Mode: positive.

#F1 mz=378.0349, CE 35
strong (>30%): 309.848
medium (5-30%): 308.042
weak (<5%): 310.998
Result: Likely inorganic or metal-containing ion. RT = 35.6 min

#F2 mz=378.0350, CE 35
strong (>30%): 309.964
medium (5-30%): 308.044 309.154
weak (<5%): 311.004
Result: Likely inorganic or metal-containing ion. A better scan would help confirm this. RT = 36.5 min

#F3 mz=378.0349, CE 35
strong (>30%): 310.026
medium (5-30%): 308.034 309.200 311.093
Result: Likely inorganic or metal-containing ion. A better scan would help confirm this. RT = 34.9 min

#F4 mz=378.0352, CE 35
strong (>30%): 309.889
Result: Likely inorganic or metal-containing ion. A better scan would help confirm this. RT = 36.9 min

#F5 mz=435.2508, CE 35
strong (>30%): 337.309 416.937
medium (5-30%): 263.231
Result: Best ion formula, uncertain: C21H40O7P+. A better scan would help confirm this. Much of the strong signal is not assigned to this ion. RT = 33.8 min

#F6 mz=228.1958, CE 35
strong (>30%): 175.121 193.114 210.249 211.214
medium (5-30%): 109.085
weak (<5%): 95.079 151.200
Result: Best ion formula, uncertain: C13H26NO2+. A better scan would help confirm this. Much of the strong signal is not assigned to this ion. RT = 35.7 min

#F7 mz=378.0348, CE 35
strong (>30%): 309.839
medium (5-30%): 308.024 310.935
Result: Likely inorganic or metal-containing ion. A better scan would help confirm this. RT = 36.6 min

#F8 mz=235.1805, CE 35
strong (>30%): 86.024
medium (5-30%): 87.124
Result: Best ion formula, uncertain: C14H23N2O+. Much of the strong signal is not assigned to this ion. RT = 35.5 min

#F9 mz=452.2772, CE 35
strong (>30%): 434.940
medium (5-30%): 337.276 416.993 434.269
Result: Best ion formula, uncertain: C21H43NO7P+. Another ion of the same compound would help confirm this. Much of the strong signal is not assigned to this ion. RT = 33.9 min

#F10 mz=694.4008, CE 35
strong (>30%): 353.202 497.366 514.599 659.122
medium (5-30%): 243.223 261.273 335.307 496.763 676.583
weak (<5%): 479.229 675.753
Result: Best ion formula, uncertain: C33H60NO14+. Another ion of the same compound would help confirm this. RT = 36.4 min

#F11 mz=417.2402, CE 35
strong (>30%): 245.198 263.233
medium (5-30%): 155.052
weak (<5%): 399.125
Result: Best ion formula, uncertain: C21H38O6P+. Another ion of the same compound would help confirm this. RT = 34.2 min

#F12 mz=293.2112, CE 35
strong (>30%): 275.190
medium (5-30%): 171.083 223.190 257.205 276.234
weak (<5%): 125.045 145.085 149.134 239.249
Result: Ion formula C18H29O3+; adduct and structure open. Another ion of the same compound would help confirm this. Much of the strong signal is not assigned to this ion. RT = 37.4 min

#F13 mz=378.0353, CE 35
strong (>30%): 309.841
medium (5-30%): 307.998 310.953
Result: Likely inorganic or metal-containing ion. A better scan would help confirm this. RT = 33.8 min

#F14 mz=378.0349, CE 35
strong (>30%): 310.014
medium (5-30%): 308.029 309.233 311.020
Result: Likely inorganic or metal-containing ion. A better scan would help confirm this. RT = 35.4 min

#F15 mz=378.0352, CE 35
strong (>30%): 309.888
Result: Likely inorganic or metal-containing ion. A better scan would help confirm this. RT = 36.9 min

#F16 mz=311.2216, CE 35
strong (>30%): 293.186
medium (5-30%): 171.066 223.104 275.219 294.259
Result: Ion formula C18H31O4+; adduct and structure open. A better scan would help confirm this. Much of the strong signal is not assigned to this ion. RT = 37.5 min

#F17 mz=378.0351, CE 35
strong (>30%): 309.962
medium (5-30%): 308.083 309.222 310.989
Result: Likely inorganic or metal-containing ion. A better scan would help confirm this. RT = 34.0 min

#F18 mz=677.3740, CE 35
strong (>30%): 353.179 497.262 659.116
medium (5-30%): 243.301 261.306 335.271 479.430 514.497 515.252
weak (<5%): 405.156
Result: Best ion formula, uncertain: C33H57O14+. A better scan would help confirm this. RT = 36.4 min.
Peak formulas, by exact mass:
335.271 C25H35+
353.179 C15H29O9+
405.156 C14H29O13+
497.262 C22H41O12+
515.252 C25H39O11+

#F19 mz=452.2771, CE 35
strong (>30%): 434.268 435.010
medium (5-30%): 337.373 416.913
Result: Best ion formula, uncertain: C21H43NO7P+. Another ion of the same compound would help confirm this. Much of the strong signal is not assigned to this ion. RT = 34.3 min

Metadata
Listed for the study as a whole: Jatropha curcas, blank sample
Mass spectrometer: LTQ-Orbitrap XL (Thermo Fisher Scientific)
This injection: isolate: KDRI2022_SE15_JC0002; organism: Jatropha curcas; dev stage: stage 2
Project: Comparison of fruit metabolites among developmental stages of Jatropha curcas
